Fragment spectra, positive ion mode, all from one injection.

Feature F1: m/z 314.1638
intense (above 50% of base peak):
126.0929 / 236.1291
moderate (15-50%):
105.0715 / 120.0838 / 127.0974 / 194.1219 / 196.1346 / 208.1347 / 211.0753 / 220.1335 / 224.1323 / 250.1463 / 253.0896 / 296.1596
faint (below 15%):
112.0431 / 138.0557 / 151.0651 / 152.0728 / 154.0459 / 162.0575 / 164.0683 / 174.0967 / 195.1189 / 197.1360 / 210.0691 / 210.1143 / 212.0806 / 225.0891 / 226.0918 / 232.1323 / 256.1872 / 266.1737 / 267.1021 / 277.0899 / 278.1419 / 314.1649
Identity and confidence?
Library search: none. Formula: undetermined. Precursor loses 2 H2O to 278.1419, CH2O2 + H2O to 250.1463. Low-mass fragments fit 138.0557 C7H8NO2+. Elutes at 270 s.

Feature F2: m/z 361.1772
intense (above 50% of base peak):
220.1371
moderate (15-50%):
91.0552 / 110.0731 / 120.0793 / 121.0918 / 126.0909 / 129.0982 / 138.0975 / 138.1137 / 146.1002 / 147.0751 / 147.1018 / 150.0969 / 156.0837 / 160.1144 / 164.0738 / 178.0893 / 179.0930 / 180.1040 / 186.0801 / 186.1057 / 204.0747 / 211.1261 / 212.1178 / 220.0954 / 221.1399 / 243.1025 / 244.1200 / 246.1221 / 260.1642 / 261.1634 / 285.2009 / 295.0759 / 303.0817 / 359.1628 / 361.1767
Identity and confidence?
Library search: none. Formula: undetermined. Low-mass fragments fit 147.0751 C5H11N2O3+, 91.0552 C7H7+. Possible markers: 91.0552 (benzyl or tropylium). Elutes at 275 s.

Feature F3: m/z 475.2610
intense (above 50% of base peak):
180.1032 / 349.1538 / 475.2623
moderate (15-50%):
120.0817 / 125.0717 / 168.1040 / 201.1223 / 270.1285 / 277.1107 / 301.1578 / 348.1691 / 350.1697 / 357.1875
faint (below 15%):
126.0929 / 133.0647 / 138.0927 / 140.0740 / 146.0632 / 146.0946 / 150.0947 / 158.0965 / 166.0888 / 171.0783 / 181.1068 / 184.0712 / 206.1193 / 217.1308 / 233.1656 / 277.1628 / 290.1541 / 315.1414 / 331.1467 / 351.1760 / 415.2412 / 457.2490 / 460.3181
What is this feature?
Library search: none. Formula: undetermined. Precursor loses H2O to 457.2490, C2H4O2 to 415.2412. Low-mass fragments fit 158.0965 C11H12N+, 125.0717 C6H9N2O+, 120.0817 C8H10N+. Possible markers: 120.0817 (phenylalanine immonium). Elutes at 270 s.

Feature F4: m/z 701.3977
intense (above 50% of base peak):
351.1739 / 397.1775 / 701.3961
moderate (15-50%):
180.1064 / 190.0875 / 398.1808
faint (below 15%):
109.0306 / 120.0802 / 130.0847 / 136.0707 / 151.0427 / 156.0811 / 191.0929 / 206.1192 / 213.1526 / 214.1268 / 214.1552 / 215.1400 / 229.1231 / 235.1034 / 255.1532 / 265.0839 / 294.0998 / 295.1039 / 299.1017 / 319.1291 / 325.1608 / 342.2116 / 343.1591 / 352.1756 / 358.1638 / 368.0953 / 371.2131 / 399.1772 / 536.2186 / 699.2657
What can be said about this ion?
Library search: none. Formula: undetermined. Low-mass fragments fit 156.0811 C11H10N+, 120.0802 C8H10N+. Elutes at 261 s.

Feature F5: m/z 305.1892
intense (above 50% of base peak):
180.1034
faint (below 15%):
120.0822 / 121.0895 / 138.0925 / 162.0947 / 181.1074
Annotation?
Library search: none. Formula candidates: C14H29N2O3S+ 0.10. Elutes at 265 s.

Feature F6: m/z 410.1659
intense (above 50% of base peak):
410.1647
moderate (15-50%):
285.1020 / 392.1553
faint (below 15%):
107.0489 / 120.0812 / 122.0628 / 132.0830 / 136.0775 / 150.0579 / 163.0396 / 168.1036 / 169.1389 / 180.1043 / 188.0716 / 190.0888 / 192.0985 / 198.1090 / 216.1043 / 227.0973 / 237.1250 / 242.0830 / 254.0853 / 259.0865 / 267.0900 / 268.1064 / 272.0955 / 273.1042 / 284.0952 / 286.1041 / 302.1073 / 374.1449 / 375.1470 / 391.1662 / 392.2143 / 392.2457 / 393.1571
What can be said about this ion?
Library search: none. Formula: undetermined. Precursor loses H2O to 392.1553, 2 H2O to 374.1449. Low-mass fragments fit 120.0812 C8H10N+. Possible markers: 120.0812 (phenylalanine immonium). Elutes at 265 s.

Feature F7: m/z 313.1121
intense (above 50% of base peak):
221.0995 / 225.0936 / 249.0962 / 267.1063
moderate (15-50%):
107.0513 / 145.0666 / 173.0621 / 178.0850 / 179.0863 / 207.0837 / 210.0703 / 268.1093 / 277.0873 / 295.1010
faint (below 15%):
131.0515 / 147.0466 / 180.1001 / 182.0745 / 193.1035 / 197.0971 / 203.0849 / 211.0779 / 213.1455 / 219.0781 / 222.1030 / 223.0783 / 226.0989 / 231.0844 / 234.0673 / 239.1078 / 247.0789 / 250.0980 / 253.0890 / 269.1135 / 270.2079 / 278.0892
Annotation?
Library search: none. Formula: undetermined. Precursor loses H2O to 295.1010, CH2O2 to 267.1063, CH2O2 + H2O to 249.0962. Elutes at 285 s.

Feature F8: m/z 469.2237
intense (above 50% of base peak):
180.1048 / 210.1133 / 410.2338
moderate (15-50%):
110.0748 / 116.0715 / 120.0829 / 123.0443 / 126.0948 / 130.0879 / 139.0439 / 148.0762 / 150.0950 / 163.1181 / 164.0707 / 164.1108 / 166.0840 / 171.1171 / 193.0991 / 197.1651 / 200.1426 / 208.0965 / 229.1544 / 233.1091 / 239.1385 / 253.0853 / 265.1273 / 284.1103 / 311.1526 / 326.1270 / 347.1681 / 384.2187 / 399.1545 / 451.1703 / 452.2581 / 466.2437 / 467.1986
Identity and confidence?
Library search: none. Formula: undetermined. Low-mass fragments fit 171.1171 C13H15+, 116.0715 C5H10NO2+. Elutes at 267 s.

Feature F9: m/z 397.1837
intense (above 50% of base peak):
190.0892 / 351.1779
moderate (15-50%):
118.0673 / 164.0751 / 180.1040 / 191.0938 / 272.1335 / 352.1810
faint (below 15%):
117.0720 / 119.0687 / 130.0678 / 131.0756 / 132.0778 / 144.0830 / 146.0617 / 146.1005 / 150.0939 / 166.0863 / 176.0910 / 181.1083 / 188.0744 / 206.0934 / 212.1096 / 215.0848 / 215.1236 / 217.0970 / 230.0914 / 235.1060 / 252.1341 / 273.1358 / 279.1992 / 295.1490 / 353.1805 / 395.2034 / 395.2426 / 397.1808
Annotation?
Best ion formula, uncertain: C20H29O8+. The call may need more than this one scan. Much of the strong signal is not assigned to this ion. Elutes at 289 s.

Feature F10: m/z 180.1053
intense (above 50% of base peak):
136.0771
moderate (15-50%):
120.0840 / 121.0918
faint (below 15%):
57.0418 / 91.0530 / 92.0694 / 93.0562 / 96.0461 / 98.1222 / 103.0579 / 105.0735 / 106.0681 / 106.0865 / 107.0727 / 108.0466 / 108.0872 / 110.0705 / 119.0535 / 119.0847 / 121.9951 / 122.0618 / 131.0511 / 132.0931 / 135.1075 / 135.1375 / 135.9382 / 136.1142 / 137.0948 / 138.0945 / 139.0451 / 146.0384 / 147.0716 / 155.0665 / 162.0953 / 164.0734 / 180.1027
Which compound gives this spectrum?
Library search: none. Formula: undetermined. Precursor loses H2O to 162.0953, C2H2O to 138.0945, C2H4O2 to 120.0840. Low-mass fragments fit 106.0865 C4H12NO2+, 92.0694 C3H10NO2+. Elutes at 279 s.

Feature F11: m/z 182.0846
intense (above 50% of base peak):
136.0774 [C5H14NOS+ (CH2O2 lost)]
moderate (15-50%):
120.0841 [C5H14NS+ (CH2O3 lost)] / 137.0817
faint (below 15%):
57.9189 / 76.0035 [CH2NO3+] / 91.0234 / 91.0581 [C4H11S+ (C2H5NO3 lost)] / 93.0581 / 96.0462 / 97.9708 / 104.0491 / 108.0818 / 116.8838 / 119.0709 [C5H11O3+ (CH5NS lost)] / 121.0853 [C5H13O3+ (CH3NS lost)] / 121.1163 / 122.0939 / 124.0831 / 126.0595 / 134.0984 / 135.8711 / 138.0840 / 139.0522 / 139.1038 / 140.0549 / 154.0533 [C4H12NO3S+ (C2H4 lost)] / 155.0665 / 162.0932 / 162.1329 / 164.0730 [C6H14NO2S+ (H2O lost)] / 167.0701
Best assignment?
Best ion formula, uncertain: C6H16NO3S+. Elutes at 281 s.

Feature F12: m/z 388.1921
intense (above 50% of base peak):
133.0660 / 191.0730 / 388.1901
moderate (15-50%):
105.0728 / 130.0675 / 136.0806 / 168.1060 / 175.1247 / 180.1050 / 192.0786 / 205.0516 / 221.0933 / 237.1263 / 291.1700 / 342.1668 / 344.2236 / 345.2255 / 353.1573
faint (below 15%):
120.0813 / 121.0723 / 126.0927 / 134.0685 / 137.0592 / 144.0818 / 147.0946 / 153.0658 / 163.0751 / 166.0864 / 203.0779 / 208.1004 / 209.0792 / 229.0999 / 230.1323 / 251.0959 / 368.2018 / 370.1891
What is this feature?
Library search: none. Formula: undetermined. Low-mass fragments fit 120.0813 C8H10N+. Elutes at 272 s.

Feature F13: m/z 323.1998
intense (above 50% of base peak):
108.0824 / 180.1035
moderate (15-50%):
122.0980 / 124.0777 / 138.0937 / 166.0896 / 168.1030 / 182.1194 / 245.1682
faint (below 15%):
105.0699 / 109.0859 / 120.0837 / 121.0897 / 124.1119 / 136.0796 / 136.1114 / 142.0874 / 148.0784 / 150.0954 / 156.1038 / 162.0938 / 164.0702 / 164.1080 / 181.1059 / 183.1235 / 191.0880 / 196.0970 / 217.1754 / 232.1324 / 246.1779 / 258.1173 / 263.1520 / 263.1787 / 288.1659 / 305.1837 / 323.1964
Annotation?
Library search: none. Formula: undetermined. Low-mass fragments fit 136.1114 C9H14N+, 124.1119 C8H14N+, 105.0699 C8H9+. Elutes at 273 s.

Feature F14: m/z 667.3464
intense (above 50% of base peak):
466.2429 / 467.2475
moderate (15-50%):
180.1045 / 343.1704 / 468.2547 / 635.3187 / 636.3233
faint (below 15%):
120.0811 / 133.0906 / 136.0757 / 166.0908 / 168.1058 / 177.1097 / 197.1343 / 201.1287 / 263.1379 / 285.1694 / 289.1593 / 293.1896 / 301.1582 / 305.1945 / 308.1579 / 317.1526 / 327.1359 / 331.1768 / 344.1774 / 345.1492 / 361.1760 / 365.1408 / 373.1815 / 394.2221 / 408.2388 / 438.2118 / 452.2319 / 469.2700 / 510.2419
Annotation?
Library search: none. Formula: undetermined. Precursor loses CH4O to 635.3187. Low-mass fragments fit 120.0811 C8H10N+. Elutes at 292 s.

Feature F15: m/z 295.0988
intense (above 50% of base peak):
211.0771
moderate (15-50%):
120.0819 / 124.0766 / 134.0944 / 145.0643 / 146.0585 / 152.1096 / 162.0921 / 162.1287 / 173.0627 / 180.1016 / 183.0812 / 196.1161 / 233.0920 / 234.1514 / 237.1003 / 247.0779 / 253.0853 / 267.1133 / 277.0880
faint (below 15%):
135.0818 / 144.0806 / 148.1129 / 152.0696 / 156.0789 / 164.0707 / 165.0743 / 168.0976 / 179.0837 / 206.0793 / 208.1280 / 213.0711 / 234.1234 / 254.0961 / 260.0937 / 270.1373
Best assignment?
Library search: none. Formula: undetermined. Precursor loses H2O to 277.0880. Low-mass fragments fit 148.1129 C10H14N+, 124.0766 C7H10NO+. Elutes at 262 s.

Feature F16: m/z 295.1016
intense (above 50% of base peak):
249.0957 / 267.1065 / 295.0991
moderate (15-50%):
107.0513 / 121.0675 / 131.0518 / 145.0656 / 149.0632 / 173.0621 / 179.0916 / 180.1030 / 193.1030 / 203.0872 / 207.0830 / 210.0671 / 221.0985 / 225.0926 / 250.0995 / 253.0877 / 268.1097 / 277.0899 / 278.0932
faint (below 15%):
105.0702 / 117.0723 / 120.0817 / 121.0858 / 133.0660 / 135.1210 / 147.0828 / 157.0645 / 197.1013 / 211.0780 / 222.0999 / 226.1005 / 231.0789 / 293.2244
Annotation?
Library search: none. Formula candidates: C15H19O4S+ 0.28. Precursor loses H2O to 277.0899, CO to 267.1065, CH2O2 to 249.0957. Low-mass fragments fit 121.0858 C5H13O3+, 105.0702 C8H9+. Elutes at 284 s.

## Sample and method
Listed for the study as a whole: Homo sapiens, Rattus norvegicus
Acquired on: maXis
Preparation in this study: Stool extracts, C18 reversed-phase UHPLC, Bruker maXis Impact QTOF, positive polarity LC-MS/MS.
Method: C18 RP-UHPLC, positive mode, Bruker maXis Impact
Material: stool
Study: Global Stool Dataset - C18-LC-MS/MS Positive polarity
